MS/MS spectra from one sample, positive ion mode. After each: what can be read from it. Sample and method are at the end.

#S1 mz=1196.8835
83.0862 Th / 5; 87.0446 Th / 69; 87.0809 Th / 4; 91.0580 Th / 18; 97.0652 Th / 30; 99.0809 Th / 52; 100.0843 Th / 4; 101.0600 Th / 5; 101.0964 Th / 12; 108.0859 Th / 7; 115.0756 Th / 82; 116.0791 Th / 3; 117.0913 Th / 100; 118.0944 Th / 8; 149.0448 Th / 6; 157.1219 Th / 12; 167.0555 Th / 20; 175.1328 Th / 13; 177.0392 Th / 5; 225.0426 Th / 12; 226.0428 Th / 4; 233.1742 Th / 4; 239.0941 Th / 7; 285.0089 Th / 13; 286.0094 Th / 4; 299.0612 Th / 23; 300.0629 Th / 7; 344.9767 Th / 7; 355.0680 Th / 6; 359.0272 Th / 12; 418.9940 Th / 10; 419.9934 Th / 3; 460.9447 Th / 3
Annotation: Fragments with one fitting formula: 117.0913 C6H13O2+, 115.0756 C6H11O2+, 101.0964 C6H13O+, 99.0809 C6H11O+, 97.0652 C6H9O+, 87.0446 C4H7O2+. RT = 72.9 min

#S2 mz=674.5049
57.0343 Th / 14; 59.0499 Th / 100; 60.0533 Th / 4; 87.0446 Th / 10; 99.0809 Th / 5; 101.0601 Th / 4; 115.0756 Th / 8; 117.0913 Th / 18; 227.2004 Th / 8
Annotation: Fragments with one fitting formula: 117.0913 C6H13O2+, 115.0756 C6H11O2+, 87.0446 C4H7O2+, 59.0499 C3H7O+, 57.0343 C3H5O+. RT = 73.0 min

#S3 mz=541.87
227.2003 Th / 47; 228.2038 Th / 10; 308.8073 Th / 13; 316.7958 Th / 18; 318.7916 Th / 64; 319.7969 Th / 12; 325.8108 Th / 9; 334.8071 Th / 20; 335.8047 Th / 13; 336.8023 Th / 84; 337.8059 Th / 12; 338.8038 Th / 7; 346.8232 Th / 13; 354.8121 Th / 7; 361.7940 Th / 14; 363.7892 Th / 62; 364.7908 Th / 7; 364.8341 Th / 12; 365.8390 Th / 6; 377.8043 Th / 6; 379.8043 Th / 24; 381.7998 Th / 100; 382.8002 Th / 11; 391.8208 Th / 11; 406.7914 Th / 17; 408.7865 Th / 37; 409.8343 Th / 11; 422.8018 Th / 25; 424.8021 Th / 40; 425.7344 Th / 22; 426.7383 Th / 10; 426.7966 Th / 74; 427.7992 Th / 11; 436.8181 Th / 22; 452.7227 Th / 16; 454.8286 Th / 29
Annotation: Reads as inorganic or metal-containing ion. RT = 72.8 min

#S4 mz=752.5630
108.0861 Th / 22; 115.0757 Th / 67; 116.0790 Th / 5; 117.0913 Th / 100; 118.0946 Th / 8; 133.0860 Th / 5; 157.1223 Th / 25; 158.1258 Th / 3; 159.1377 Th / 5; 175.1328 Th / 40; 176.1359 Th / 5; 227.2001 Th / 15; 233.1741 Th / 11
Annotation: Fragments with one fitting formula: 117.0913 C6H13O2+, 115.0757 C6H11O2+. RT = 73.0 min

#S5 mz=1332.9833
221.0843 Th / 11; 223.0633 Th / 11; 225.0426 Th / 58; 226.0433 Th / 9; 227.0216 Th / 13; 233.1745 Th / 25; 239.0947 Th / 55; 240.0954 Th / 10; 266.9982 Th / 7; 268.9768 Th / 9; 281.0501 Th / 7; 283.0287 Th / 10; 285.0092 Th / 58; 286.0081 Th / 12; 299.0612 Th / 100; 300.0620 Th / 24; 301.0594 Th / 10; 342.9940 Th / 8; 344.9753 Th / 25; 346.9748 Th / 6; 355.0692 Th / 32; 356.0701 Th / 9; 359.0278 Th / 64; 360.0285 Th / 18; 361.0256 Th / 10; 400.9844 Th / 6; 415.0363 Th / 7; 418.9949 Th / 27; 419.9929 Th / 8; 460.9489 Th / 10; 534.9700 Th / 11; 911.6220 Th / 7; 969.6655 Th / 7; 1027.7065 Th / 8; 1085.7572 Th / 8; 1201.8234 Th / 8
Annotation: Reads as siloxane background ion. RT = 72.9 min

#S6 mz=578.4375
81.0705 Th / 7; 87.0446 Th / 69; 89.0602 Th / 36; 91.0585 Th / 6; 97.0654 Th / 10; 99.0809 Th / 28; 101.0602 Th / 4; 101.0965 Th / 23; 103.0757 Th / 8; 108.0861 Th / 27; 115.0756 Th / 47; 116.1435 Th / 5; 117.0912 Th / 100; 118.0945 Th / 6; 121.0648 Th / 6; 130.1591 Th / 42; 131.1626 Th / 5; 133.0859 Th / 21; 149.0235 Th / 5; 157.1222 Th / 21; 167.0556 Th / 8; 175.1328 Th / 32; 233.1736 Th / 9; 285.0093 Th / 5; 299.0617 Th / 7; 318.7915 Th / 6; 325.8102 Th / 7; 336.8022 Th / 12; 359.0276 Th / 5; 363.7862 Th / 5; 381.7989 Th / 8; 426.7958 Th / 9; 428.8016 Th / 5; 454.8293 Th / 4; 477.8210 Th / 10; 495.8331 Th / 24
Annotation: Fragments with one fitting formula: 130.1591 C8H20N+, 117.0912 C6H13O2+, 115.0756 C6H11O2+, 103.0757 C5H11O2+, 101.0965 C6H13O+, 99.0809 C6H11O+, 97.0654 C6H9O+, 89.0602 C4H9O2+, 87.0446 C4H7O2+, 81.0705 C6H9+. Commonly read as 89.0602 (polyethylene glycol unit), though other structures fit. RT = 72.9 min

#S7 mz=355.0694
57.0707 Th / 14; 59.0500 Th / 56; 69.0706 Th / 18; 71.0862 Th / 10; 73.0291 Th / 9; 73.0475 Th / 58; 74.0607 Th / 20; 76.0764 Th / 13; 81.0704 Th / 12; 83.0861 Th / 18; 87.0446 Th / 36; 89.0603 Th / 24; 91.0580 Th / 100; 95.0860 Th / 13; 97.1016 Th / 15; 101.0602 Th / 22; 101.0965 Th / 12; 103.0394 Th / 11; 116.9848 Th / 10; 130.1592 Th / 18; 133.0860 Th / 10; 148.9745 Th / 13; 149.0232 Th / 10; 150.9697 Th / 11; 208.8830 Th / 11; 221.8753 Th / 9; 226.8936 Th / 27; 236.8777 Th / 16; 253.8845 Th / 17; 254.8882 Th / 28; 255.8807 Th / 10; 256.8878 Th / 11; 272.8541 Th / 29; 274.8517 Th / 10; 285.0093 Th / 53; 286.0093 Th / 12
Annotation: Fragments with one fitting formula: 130.1592 C8H20N+, 103.0394 C4H7O3+, 101.0965 C6H13O+, 101.0602 C5H9O2+, 97.1016 C7H13+, 95.0860 C7H11+, 89.0603 C4H9O2+, 87.0446 C4H7O2+, 83.0861 C6H11+, 81.0704 C6H9+, 76.0764 C3H10NO+, 74.0607 C3H8NO+, 73.0291 C3H5O2+, 71.0862 C5H11+, 69.0706 C5H9+, 59.0500 C3H7O+, 57.0707 C4H9+. Commonly read as 89.0603 (polyethylene glycol unit), though other structures fit. RT = 72.9 min

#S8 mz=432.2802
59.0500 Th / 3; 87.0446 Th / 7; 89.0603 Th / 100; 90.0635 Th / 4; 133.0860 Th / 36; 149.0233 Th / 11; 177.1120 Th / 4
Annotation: Fragments with one fitting formula: 89.0603 C4H9O2+, 87.0446 C4H7O2+. Commonly read as 89.0603 (polyethylene glycol unit), though other structures fit. RT = 72.9 min

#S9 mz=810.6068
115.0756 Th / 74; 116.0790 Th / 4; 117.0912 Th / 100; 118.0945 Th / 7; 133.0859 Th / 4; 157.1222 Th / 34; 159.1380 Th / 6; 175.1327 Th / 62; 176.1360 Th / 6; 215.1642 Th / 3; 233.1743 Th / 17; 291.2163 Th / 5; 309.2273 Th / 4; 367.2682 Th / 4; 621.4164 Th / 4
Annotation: Fragments with one fitting formula: 117.0912 C6H13O2+, 115.0756 C6H11O2+. RT = 73.0 min

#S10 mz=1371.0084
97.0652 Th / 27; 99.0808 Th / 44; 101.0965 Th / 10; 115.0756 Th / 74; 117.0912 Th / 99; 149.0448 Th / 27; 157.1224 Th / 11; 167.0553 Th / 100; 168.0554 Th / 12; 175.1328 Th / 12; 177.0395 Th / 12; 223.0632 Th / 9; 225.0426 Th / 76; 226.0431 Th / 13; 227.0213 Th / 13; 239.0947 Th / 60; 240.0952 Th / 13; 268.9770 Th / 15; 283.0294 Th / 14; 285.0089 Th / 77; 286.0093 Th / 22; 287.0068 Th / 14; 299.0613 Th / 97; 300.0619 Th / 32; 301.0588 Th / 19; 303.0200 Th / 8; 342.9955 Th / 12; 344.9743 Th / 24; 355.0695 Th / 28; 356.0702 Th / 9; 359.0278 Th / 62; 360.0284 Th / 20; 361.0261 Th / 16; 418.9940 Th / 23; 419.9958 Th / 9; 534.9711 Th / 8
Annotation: Reads as siloxane background ion. RT = 72.9 min

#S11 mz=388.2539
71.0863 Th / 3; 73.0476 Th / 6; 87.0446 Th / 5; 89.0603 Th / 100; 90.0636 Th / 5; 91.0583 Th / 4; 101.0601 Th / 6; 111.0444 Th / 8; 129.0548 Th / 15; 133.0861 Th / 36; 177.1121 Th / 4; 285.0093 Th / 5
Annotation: Fragments with one fitting formula: 129.0548 C6H9O3+, 111.0444 C6H7O2+, 101.0601 C5H9O2+, 89.0603 C4H9O2+, 87.0446 C4H7O2+. Commonly read as 89.0603 (polyethylene glycol unit), though other structures fit. RT = 73.0 min

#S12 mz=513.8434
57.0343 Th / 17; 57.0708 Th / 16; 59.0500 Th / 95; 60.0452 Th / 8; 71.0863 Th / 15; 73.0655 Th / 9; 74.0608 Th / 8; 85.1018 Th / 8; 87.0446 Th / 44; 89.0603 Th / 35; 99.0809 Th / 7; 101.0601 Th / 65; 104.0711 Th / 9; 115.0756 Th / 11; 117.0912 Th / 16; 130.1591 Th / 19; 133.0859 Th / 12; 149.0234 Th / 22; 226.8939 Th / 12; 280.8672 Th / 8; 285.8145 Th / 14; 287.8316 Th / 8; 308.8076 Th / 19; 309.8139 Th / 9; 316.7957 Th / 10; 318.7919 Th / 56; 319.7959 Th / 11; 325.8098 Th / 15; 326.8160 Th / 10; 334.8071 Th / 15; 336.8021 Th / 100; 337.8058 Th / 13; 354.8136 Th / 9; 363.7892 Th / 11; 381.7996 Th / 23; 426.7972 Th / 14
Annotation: Fragments with one fitting formula: 130.1591 C8H20N+, 117.0912 C6H13O2+, 115.0756 C6H11O2+, 104.0711 C4H10NO2+, 101.0601 C5H9O2+, 99.0809 C6H11O+, 89.0603 C4H9O2+, 87.0446 C4H7O2+, 85.1018 C6H13+, 74.0608 C3H8NO+, 73.0655 C4H9O+, 71.0863 C5H11+, 60.0452 C2H6NO+, 59.0500 C3H7O+, 57.0343 C3H5O+. Commonly read as 89.0603 (polyethylene glycol unit), though other structures fit. RT = 72.9 min

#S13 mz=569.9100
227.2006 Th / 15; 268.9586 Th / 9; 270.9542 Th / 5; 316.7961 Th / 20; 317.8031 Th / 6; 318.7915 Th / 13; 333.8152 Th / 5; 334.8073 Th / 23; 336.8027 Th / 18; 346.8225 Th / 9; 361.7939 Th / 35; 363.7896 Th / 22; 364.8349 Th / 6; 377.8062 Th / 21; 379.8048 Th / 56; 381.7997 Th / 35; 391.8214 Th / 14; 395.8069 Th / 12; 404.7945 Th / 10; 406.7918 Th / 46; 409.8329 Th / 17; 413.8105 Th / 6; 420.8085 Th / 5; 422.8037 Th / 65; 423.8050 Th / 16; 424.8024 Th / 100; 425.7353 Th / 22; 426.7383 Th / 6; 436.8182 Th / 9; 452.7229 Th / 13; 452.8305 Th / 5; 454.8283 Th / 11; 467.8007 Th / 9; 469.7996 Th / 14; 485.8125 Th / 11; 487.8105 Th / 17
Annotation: Reads as inorganic or metal-containing ion. RT = 72.9 min

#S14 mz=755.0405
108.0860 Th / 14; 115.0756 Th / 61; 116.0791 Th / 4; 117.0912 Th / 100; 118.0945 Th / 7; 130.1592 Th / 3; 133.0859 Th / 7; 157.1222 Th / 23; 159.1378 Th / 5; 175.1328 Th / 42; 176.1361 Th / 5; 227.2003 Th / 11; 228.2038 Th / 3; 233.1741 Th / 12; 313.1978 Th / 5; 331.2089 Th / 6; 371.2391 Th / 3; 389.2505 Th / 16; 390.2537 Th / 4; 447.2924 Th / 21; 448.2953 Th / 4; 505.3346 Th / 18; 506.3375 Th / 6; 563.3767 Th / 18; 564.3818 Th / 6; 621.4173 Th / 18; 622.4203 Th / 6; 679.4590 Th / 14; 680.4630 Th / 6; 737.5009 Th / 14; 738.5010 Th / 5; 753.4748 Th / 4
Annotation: Fragments with one fitting formula: 117.0912 C6H13O2+, 115.0756 C6H11O2+. RT = 72.9 min

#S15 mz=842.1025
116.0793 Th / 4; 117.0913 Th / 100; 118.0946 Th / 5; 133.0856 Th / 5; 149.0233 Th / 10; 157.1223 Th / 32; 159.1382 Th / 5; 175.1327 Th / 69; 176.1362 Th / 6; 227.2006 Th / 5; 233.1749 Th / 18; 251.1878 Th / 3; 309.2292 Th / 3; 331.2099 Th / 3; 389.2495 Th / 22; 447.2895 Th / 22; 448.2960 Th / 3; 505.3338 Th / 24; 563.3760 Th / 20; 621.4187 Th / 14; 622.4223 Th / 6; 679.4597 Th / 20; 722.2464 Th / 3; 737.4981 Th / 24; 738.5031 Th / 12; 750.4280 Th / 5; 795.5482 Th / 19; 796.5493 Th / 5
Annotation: Fragments with one fitting formula: 159.1382 C9H19O2+, 117.0913 C6H13O2+. RT = 72.9 min

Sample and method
Organism: Theonella swinhoei
Instrument: Q Exactive
Preparation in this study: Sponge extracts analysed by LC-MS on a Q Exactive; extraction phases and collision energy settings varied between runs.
Title: Theonella swinhoei (white chemotype)
